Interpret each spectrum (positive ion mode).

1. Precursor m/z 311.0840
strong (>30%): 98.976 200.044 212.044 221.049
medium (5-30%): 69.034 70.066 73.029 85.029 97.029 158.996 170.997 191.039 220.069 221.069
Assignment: Reads as calcium adduct ion (CaC10H23O6S+). (p = 0.70). Eluted at 15 s.

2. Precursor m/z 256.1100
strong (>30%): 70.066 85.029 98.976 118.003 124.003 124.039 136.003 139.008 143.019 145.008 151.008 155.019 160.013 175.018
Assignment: Reads as inorganic or metal-containing ion. A better scan would help confirm this. (p = 0.78). Eluted at 17 s.

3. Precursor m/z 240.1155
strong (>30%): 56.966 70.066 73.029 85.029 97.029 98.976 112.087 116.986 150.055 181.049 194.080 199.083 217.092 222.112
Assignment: Reads as metal adduct ion. A better scan would help confirm this. (p = 0.69). Eluted at 18 s.

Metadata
Source given for the study: chemicals
MS platform: Q Exactive Plus
Sample: dose: 0.00001 uM; time: 10080 min; material: hydroxybupropion; setting: Metal surface
Study: Swabbing Project Massive Documents data
